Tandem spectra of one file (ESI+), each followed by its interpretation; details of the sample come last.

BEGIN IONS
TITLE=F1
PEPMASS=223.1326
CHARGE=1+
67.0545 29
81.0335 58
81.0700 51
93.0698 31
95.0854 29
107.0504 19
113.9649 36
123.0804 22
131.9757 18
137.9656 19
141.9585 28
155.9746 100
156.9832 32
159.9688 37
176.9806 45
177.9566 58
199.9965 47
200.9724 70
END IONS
The ion is C13H19O3+. This scan alone may not settle the call. Much of the strong signal is not assigned to this ion. Eluted at 3.9 min.

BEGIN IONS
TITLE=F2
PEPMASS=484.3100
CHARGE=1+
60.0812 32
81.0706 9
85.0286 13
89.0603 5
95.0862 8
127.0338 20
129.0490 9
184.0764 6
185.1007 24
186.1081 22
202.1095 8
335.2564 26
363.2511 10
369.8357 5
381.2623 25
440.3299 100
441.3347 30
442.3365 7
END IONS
Fragments with one fitting formula: 95.0862 C7H11+, 89.0603 C4H9O2+, 85.0286 C4H5O2+, 81.0706 C6H9+, 60.0812 C3H10N+. Eluted at 4.7 min.

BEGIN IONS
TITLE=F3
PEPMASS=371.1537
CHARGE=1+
58.0658 5 C3H8N+
79.0547 4 C6H7+
81.0339 4 C5H5O+
81.0704 4 C6H9+
88.0762 4 C4H10NO+
93.0706 5 C7H9+
122.0611 4 C7H8NO+
123.1179 5 C9H15+
124.0772 17
133.0886 73
136.0762 4 C8H10NO+
164.1071 56 C10H14NO+
165.0784 100 C9H11NO2+•
166.0826 6
168.1038 18
192.1132 33 C10H14N3O+
202.1097 4
371.1539 31 C19H23N4O2S+ precursor
END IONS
Tentative composition C19H23N4O2S+. (p = 0.81). Eluted at 3.4 min.
Chance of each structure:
- 0.30 CCN(CCO)c1ccc(N=Nc2sc3cc(OC)ccc3[n+]2C)cc1 as [M]+
- 0.04 CCOc1ccc2nc(N=Nc3ccc(N(CC)CCO)cc3)sc2c1 as [M+H]+
- 0.66 something else

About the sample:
Species: Homo sapiens
Acquired on: Q Exactive
Preparation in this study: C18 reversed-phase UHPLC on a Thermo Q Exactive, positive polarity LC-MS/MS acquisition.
Method: C18 RP-UHPLC, positive mode, Q Exactive
Material: blood plasma
Dataset: ONR HumanStudy
Repository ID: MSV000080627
